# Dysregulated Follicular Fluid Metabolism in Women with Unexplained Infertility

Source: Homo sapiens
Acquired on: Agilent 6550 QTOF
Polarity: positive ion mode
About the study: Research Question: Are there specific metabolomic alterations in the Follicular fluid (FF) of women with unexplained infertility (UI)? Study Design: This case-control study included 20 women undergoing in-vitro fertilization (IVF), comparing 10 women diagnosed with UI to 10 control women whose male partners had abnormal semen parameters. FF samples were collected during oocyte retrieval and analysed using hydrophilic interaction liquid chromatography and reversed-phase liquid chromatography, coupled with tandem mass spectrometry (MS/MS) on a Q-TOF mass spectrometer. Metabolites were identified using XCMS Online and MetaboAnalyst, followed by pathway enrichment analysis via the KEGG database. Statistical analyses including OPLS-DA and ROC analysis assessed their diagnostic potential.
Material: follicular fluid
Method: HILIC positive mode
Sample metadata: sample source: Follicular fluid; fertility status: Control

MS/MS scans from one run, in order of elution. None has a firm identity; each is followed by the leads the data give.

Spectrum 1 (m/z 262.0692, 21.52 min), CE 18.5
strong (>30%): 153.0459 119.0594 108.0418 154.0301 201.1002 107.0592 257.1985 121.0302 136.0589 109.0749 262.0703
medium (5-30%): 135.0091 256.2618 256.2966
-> Fragments with one fitting formula: 119.0594 C7H7N2+, 109.0749 C6H9N2+, 107.0592 C6H7N2+.

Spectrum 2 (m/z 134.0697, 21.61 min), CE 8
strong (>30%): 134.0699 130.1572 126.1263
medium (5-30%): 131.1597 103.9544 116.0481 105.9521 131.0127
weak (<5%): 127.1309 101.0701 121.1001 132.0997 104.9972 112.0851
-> Fragments with one fitting formula: 101.0701 C4H9N2O+.

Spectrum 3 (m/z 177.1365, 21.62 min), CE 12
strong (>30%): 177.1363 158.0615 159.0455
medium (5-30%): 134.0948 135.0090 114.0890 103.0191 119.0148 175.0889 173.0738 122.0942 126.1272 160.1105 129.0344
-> Mass differences fit NH3 to 160.1105. Fragments with one fitting formula: 160.1105 C11H14N+, 134.0948 C9H12N+, 126.1272 C8H16N+.
